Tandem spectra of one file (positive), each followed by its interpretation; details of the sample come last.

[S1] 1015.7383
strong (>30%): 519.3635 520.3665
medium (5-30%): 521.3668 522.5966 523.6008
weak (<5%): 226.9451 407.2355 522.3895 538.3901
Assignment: Ion formula probably C58H104NaO12+. Retention 711 s.

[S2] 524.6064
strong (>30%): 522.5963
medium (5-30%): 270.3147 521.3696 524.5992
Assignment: Likely inorganic or metal-containing ion. Retention 711 s.

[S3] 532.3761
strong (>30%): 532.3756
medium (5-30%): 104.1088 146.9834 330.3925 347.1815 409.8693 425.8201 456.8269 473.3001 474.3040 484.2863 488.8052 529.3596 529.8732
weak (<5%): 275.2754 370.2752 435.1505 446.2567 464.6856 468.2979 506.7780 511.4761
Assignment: A weak lead: LPC O-18:0, C26H56NO6P, [M+Na]+. Retention 486 s.

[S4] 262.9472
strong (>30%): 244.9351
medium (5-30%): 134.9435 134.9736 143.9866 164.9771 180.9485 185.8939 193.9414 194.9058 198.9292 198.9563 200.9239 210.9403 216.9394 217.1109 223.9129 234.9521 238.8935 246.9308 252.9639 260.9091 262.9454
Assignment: Neutral losses: H2O to 244.9351, CO to 234.9521. No confident formula. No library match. Retention 83 s.

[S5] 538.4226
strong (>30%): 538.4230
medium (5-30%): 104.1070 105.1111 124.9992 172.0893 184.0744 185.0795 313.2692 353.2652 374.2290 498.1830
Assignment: A weak lead: LPC O-20:0, C28H60NO6P, [M+H]+. Retention 552 s.
Annotated peaks: 538.4230 C28H61NO6P+ (precursor); 124.9992 C2H6O4P+; 104.1070 C5H14NO+

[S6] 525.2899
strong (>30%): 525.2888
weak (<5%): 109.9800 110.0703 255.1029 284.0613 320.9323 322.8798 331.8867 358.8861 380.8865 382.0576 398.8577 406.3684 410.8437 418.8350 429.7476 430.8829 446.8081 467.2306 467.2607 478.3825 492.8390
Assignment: The ion is C22H46NaO12+. This ion alone may not settle the call. Retention 210 s.

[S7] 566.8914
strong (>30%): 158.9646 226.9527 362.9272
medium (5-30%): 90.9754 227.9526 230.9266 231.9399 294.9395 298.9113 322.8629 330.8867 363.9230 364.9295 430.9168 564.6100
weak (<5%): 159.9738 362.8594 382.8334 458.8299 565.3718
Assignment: Likely inorganic or metal-containing ion. Retention 757 s.

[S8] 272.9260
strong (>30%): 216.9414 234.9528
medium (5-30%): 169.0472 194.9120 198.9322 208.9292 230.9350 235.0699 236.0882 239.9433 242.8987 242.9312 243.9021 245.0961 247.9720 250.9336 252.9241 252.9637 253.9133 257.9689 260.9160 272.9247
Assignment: Likely inorganic or metal-containing ion. This scan alone may not settle the call. Retention 355 s.

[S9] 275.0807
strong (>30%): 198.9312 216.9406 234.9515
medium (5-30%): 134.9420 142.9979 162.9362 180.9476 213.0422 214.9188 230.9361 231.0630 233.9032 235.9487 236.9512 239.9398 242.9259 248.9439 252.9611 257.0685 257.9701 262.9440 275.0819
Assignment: Neutral losses: H2O to 257.0685. No confident formula. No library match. Retention 296 s.

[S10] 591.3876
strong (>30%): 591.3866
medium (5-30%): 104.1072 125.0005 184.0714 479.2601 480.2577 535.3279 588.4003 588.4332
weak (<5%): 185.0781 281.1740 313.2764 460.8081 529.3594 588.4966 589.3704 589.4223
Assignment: Neutral losses: C4H8 to 535.3279. No confident formula. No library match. Retention 646 s.

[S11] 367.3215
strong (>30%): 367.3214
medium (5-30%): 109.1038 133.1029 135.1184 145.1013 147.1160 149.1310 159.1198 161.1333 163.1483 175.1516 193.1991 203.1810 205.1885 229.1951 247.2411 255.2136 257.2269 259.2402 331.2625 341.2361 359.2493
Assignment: No confident formula. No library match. Retention 645 s.

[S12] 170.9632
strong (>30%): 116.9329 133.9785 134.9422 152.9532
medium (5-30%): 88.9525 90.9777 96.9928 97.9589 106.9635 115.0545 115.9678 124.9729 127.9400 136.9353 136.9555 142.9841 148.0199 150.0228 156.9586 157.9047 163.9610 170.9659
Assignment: Likely inorganic or metal-containing ion. Retention 112 s.

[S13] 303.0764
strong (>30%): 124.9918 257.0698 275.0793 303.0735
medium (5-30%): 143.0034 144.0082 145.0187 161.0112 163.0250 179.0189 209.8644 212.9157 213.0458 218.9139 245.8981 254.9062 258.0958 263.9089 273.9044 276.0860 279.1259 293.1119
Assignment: Neutral losses: CH2O2 to 257.0698. Ranked ion formulas (unconfirmed): C10H15N4O5S+ 0.11. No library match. Retention 217 s.

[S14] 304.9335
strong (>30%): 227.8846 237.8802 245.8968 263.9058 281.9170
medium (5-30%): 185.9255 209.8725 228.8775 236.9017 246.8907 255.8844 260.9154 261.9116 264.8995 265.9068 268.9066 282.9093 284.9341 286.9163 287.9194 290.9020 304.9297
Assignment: Likely inorganic or metal-containing ion. This scan alone may not settle the call. Retention 811 s.

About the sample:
Instrument: maXis
Study design: Subgingival and supragingival biofilms from adults with chronic periodontitis were sampled before and after a sodium hypochlorite or water rinse. Metabolite profiles were measured by LC-MS/MS and related to pocket depth and treatment over three visits.
Sample metadata: method: C18 reversed-phase UPLC, maXis Q-TOF, positive ESI; clinical group: chronic periodontitis; time: baseline (visit 1)
Study: Periodontitis
